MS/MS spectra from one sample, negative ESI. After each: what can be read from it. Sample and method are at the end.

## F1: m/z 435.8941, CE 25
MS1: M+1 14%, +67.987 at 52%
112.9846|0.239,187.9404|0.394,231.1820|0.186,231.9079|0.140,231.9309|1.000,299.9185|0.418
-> Reads as inorganic or metal-containing ion. Confidence 0.80. Retention time: 17.2 min.

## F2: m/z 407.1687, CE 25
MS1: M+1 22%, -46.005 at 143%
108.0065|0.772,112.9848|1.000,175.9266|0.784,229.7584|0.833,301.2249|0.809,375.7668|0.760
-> Composition C19H26F3O6-; not identified further. Another ion of the same compound would help confirm this. Some main peaks are unassigned, so the spectrum may be mixed. Retention time: 17.3 min.

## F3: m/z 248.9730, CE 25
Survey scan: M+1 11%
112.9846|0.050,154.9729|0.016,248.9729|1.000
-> Reads as inorganic or metal-containing ion. This scan alone may not settle the call. Confidence 0.78. Retention time: 17.3 min.

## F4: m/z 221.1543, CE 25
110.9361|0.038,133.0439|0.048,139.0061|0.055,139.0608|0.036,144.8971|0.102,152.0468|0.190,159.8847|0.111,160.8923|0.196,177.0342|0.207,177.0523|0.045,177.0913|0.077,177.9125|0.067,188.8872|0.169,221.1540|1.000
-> Composition C14H21O2-; not identified further. Possibly formed in the source. The spectrum may be mixed. Retention time: 17.3 min.

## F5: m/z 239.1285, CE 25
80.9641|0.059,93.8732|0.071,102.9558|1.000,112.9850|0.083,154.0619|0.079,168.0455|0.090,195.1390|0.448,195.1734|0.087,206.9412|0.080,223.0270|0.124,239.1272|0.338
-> Precursor loses CO2 to 195.1390. Formula: undetermined. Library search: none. The spectrum may be mixed. Retention time: 17.3 min.

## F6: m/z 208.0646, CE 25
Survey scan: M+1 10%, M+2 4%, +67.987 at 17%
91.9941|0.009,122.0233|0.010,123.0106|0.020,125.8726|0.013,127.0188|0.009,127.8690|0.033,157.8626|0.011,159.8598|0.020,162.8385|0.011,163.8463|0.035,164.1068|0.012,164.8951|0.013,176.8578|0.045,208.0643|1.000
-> Reads as inorganic or metal-containing ion. Confidence 0.80. Retention time: 17.3 min.

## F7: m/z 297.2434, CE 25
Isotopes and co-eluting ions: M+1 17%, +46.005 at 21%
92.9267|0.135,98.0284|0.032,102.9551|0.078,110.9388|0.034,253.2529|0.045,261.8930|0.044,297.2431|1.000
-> Best ion formula, uncertain: C18H33O3-. This scan alone may not settle the call. Retention time: 17.3 min.

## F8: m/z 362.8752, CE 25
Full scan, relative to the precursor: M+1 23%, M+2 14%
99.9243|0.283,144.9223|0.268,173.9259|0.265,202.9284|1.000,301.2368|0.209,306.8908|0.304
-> Reads as inorganic or metal-containing ion. Confidence 0.80. Retention time: 17.3 min.

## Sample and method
Source: Mus musculus
Mass spectrometer: Thermo Q Exactive Plus Orbitrap
This injection: method: negative mode, reversed phase C18; genotype: wild type; material: liver; treatment: 24 h fasting then N-acetylcysteine; time: 3 h NAC; chromatography: Reversed phase; ACQUITY UPLC CSH C18 (100 x 2.1mm,1.7um)
Dataset: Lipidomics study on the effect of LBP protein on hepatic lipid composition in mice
